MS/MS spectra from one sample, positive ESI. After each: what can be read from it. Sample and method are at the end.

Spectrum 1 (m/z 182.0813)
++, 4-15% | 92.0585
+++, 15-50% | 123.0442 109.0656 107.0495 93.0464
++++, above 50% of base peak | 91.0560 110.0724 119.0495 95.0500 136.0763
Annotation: Ion C9H12NO3+, likely [M+H]+ of C9H11NO3; structure open. Estimated probability 0.88. RT = 0.3 min.
Peak formulas, by exact mass: 136.0763 = C8H10NO+ | 123.0442 = C7H7O2+ | 119.0495 = C8H7O+ | 109.0656 = C7H9O+ | 107.0495 = C7H7O+ | 95.0500 = C6H7O+ | 91.0560 = C7H7+
Candidates for C9H11NO3 [M+H]+, with the chance of each: 0.12 Tyrosine, NC(Cc1ccc(O)cc1)C(=O)O | 0.06 3-Hydroxyphenylalanine, NC(Cc1cccc(O)c1)C(=O)O | 0.05 o-Tyrosine, NC(Cc1ccccc1O)C(=O)O | 0.77 other

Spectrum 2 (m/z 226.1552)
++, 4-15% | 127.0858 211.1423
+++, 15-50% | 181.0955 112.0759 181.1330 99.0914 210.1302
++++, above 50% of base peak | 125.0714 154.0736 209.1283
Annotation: Ion C11H20N3O2+, likely [M+H]+ of C11H19N3O2; structure open. Class: Carboxylic acids and derivatives. Estimated probability 0.81. RT = 0.4 min.
Peak formulas, by exact mass: 209.1283 = C11H17N2O2+ | 181.1330 = C10H17N2O+ | 127.0858 = C6H11N2O+ | 125.0714 = C6H9N2O+ | 112.0759 = C6H10NO+ | 99.0914 = C5H11N2+
Candidates for C11H19N3O2 [M+H]+, with the chance of each: 0.39 NCCCCC1NC(=O)C2CCCN2C1=O | 0.61 other

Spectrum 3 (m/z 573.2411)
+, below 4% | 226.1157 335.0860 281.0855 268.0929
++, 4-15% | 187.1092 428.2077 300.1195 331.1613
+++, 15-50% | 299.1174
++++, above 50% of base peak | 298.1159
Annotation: [2M+Na]+ of C14H17N3O3; a weak lead is Cyclo(S-Phe-S-Gln), NC(=O)CCC1NC(=O)C(Cc2ccccc2)NC1=O or something close to it. Class: Carboxylic acids and derivatives. Another ion of the same compound would help confirm this. Estimated probability 0.61. RT = 1.4 min

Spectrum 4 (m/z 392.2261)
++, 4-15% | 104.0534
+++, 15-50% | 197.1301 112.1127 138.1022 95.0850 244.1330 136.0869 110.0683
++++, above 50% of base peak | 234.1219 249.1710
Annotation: By mass alone: 112.1127 C7H14N+. No confident formula. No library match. RT = 1.4 min

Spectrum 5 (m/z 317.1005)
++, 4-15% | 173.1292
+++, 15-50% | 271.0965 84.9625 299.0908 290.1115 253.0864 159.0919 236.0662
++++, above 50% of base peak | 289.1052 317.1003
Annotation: Losses from the precursor: H2O to 299.0908, CO to 289.1052, CH2O2 to 271.0965, CH2O2 + H2O to 253.0864. No confident formula. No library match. RT = 1.5 min

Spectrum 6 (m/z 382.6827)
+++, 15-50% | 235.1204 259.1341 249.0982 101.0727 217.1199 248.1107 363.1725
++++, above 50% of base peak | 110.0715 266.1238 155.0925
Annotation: By mass alone: 101.0727 C4H9N2O+. No confident formula. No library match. RT = 3.0 min

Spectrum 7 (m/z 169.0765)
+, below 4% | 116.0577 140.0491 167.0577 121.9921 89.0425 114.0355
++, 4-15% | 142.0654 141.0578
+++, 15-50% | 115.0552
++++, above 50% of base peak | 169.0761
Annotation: [M+H]+ of C11H8N2; best candidate, uncertain: Norharman, c1ccc2c(c1)[nH]c1cnccc12. Class: Indoles and derivatives. Estimated probability 0.56. RT = 3.2 min.
Peak formulas, by exact mass: 169.0761 = precursor | 142.0654 = C10H8N+ | 140.0491 = C10H6N+ | 115.0552 = C9H7+
Candidates for C11H8N2 [M+H]+, with the chance of each: 0.56 Norharman, c1ccc2c(c1)[nH]c1cnccc12 | 0.05 5-Carboline, c1ccc2c(c1)[nH]c1ccncc12 | 0.39 other

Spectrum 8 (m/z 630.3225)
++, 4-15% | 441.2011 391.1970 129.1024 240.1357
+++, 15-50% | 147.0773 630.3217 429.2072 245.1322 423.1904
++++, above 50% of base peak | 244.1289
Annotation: Ion C30H44N7O8+, likely [M+H]+ of C30H43N7O8; structure open. Class: Polypeptides. Estimated probability 0.86. RT = 3.6 min.
Peak formulas, by exact mass: 630.3217 = precursor | 240.1357 = C11H18N3O3+ | 147.0773 = C5H11N2O3+ | 129.1024 = C6H13N2O+
Candidates for C30H43N7O8 [M+H]+, with the chance of each: 0.21 NCCCCC(NC(=O)C1CCC(=O)N1)C(=O)NC(Cc1ccccc1)C(=O)N1CCCC1C(=O)NC(CCC(N)=O)C(=O)O (in silico) | 0.79 other

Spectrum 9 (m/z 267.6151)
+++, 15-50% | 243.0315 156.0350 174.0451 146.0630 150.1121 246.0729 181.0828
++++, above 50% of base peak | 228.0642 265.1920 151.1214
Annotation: No confident formula. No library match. RT = 4.3 min

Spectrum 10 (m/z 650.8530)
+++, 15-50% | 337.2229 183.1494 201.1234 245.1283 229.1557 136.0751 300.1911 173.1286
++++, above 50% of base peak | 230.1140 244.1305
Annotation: No confident formula. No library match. RT = 5.2 min

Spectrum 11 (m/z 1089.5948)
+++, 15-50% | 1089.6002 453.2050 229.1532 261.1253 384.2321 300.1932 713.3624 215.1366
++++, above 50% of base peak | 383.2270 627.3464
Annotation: Tentative composition C55H81N10O13+. Estimated probability 0.58. RT = 5.4 min.
Candidates for C55H80N10O13 [M+H]+, with the chance of each: 0.10 CCC(C)C(NC(=O)C1CCCN1C(=O)CNC(=O)C1CCCN1C(=O)C(Cc1ccccc1)NC(=O)C1CCCN1C(=O)C(Cc1ccc(O)cc1)NC(=O)C(NC(=O)C(CC(C)C)NC(=O)C(N)CO)C(C)C)C(=O)O | 0.90 other

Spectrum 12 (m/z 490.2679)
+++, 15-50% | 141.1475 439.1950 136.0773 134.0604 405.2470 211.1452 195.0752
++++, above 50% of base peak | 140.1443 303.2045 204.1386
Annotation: By mass alone: 140.1443 C9H18N+. No confident formula. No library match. RT = 6.2 min

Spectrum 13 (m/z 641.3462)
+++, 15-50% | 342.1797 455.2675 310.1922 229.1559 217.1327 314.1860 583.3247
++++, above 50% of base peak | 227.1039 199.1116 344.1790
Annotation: No confident formula. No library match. RT = 6.4 min

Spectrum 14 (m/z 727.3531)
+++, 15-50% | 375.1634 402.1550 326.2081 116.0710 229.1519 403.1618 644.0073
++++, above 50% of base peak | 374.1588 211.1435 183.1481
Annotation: By mass alone: 116.0710 C5H10NO2+. No confident formula. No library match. RT = 6.7 min

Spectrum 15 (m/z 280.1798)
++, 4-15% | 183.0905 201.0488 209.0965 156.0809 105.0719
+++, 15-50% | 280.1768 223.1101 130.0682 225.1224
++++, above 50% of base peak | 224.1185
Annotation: Losses from the precursor: C4H8 to 224.1185. Tentative formulas, best first: C18H22N3+ (47% of fragment height). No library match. RT = 7.6 min

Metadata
Instrument: maxis
Preparation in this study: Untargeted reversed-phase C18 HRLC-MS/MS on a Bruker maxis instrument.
Run details: run type: medium control; medium: CA-MHB
Title: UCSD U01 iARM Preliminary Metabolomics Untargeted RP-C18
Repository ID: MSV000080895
